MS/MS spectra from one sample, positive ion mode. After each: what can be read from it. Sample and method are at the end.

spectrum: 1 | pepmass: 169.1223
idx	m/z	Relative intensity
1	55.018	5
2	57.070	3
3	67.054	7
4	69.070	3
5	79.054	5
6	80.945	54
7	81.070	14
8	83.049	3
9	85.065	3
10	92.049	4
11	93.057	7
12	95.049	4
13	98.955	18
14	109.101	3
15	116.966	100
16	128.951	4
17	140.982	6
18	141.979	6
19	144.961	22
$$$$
Ion C10H17O2+, likely [M+H]+ of C10H16O2; structure open. Much of the strong signal is not assigned to this ion.

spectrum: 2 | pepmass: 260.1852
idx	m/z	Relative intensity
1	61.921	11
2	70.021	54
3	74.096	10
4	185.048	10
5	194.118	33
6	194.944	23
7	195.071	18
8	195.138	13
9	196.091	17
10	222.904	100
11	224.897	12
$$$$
Tentative composition C13H26NO4+. Much of the strong signal is not assigned to this ion.

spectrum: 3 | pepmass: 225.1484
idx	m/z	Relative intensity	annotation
1	55.018	24	C3H3O+
2	55.055	65	C4H7+
3	67.054	75	C5H7+
4	69.070	32	C5H9+
5	71.049	18	C4H7O+
6	79.054	66	C6H7+
7	80.888	18
8	80.945	25
9	81.070	91	C6H9+
10	83.086	66	C6H11+
11	85.065	38	C5H9O+
12	91.054	95	C7H7+
13	93.070	33	C7H9+
14	95.049	58	C6H7O+
15	95.086	20	C7H11+
16	97.065	23	C6H9O+
17	105.070	54	C8H9+
18	107.086	27	C8H11+
19	116.966	100
20	119.085	24	C9H11+
21	121.101	19	C9H13+
22	147.117	56	C11H15+ (loss of C2H6O3)
23	149.096	61	C10H13O+ (loss of C3H8O2)
24	154.063	28	C8H10O3+•
25	157.997	18
26	195.137	22	C12H19O2+ (loss of CH2O)
27	196.904	24
28	225.149	23	C13H21O3+ (precursor)
$$$$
Ion C13H21O3+, likely [M+H]+ of C13H20O3; structure open. Confidence 0.86.
Ranked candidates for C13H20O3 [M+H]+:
  Methyl jasmonate, CCC=CCC1C(=O)CCC1CC(=O)OC: 20%
  2-[(1R,2R)-2-[(Z)-hex-2-enyl]-3-oxocyclopentyl]acetic acid, CCCC=CCC1C(=O)CCC1CC(=O)O: 12%
  4-hydroxy-2-(7-oxooctyl)cyclopent-2-en-1-one, CC(=O)CCCCCCC1=CC(O)CC1=O: 5%
  not listed: 63%

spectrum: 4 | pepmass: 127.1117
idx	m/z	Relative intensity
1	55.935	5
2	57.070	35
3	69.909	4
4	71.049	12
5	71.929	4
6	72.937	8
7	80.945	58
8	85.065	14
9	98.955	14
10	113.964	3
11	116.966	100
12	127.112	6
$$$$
The ion is C8H15O+. Much of the strong signal is not assigned to this ion.

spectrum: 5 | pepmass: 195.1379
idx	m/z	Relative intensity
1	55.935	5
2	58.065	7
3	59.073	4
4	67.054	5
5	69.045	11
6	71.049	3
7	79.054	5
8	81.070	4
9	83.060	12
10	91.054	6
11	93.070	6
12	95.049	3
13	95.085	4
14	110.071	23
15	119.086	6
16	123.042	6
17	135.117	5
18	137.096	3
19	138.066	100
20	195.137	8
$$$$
Tentative composition C12H19O2+. This spectrum alone may not be enough to confirm it.

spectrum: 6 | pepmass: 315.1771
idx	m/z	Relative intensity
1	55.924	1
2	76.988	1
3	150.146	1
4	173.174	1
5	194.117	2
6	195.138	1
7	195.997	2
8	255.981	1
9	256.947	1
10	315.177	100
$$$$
Tentative composition C14H28NaO6+.

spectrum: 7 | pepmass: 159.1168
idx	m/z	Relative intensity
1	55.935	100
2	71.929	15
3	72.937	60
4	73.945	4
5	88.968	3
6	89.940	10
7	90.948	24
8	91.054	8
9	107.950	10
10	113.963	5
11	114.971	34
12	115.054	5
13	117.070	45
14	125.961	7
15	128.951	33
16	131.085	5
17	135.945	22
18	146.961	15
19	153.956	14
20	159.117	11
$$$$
Reads as inorganic or metal-containing ion. Confidence 0.80.

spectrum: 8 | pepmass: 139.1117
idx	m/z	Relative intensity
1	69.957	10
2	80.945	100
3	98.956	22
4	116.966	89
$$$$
Tentative composition C9H15O+. This spectrum alone may not be enough to confirm it. Much of the strong signal is not assigned to this ion.

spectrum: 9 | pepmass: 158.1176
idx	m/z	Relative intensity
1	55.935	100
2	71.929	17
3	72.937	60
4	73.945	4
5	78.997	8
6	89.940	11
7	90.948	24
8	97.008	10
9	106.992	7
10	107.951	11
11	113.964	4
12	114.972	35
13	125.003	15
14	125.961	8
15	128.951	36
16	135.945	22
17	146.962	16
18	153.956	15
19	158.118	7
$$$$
Tentative composition C8H16NO2+. This spectrum alone may not be enough to confirm it. Much of the strong signal is not assigned to this ion.

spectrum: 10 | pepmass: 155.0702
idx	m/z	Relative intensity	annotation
1	55.018	8	C3H3O+
2	55.935	100
3	57.034	5	C3H5O+ (loss of C5H6O2)
4	67.054	30	C5H7+ (loss of C3H4O3)
5	69.955	10
6	71.049	20	C4H7O+ (loss of C4H4O2)
7	72.937	51
8	79.054	24	C6H7+ (loss of C2H4O3)
9	80.945	10
10	81.033	18	C5H5O+ (loss of C3H6O2)
11	81.070	46	C6H9+ (loss of C2H2O3)
12	83.049	8	C5H7O+ (loss of C3H4O2)
13	85.028	70	C4H5O2+ (loss of C4H6O)
14	90.948	29
15	95.049	20	C6H7O+ (loss of C2H4O2)
16	109.065	21	C7H9O+ (loss of CH2O2)
17	111.044	5	C6H7O2+ (loss of C2H4O)
18	113.060	63	C6H9O2+ (loss of C2H2O)
19	113.964	21
20	114.971	28
21	116.966	16
22	127.076	24	C7H11O2+ (loss of CO)
23	128.951	23
24	131.974	6
25	131.987	5
26	137.060	18	C8H9O2+ (loss of H2O)
27	146.961	15
28	155.070	76	C8H11O3+ (precursor)
$$$$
Tentative composition C8H11O3+. Confidence 0.53.

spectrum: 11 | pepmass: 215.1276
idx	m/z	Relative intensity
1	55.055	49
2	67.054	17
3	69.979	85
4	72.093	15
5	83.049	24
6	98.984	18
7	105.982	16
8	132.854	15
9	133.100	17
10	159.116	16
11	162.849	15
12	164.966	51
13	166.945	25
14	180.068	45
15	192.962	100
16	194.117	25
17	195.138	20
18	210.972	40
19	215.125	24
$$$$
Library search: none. Formula: undetermined. Fragments with one fitting formula: 83.049 C5H7O+, 67.054 C5H7+, 55.055 C4H7+.

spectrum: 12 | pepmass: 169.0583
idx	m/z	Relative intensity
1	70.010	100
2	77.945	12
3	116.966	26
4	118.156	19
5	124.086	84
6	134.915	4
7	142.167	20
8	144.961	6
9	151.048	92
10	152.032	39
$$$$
Tentative composition C5H10N2NaO3+. Much of the strong signal is not assigned to this ion.

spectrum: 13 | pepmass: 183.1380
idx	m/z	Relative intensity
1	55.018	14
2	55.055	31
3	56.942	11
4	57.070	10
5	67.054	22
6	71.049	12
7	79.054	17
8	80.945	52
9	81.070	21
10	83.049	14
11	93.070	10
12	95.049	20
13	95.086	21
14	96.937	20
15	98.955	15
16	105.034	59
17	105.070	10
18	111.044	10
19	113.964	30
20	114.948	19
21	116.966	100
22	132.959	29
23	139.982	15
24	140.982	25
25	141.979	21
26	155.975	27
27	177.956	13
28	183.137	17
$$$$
Ion C11H19O2+, likely [M+H]+ of C11H18O2; structure open. Much of the strong signal is not assigned to this ion.

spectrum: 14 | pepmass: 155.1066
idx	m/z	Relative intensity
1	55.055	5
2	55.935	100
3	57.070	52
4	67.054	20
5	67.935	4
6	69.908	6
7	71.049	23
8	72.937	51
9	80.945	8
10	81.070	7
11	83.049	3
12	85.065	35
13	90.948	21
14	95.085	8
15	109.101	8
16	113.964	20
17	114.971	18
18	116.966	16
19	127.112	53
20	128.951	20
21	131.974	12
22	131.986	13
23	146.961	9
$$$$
The ion is C9H15O2+. Much of the strong signal is not assigned to this ion.

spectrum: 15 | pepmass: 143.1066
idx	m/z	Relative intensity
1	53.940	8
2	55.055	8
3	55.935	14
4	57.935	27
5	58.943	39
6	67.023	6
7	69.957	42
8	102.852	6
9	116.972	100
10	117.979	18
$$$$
Ion C8H15O2+, likely [M+H]+ of C8H14O2; structure open. Much of the strong signal is not assigned to this ion.

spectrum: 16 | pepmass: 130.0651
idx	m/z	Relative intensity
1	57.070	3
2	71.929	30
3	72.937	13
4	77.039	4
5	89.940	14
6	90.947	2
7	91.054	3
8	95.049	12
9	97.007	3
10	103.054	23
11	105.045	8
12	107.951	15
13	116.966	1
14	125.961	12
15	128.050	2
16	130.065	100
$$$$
The ion is C9H8N+.

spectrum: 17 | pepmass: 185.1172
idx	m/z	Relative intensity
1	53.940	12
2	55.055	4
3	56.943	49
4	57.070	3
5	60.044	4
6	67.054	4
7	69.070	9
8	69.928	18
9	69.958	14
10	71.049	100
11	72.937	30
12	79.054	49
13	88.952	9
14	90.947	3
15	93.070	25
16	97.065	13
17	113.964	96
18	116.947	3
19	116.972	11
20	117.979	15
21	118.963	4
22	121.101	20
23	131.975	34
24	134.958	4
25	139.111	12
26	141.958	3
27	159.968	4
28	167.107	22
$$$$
Ion C10H17O3+, likely [M+H]+ of C10H16O3; structure open. Much of the strong signal is not assigned to this ion.

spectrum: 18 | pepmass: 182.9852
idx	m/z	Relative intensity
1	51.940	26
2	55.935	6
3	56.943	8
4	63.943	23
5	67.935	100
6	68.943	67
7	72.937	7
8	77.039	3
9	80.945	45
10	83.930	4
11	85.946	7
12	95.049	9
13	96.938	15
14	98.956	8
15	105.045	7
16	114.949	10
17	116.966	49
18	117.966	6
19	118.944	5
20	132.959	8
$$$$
Reads as inorganic or metal-containing ion. Confidence 0.65.

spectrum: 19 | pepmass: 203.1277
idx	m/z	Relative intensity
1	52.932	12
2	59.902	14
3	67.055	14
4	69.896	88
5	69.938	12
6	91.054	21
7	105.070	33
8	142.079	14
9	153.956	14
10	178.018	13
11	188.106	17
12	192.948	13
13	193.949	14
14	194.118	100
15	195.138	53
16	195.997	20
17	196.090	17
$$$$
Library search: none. Formula: undetermined. Fragments with one fitting formula: 67.055 C5H7+.
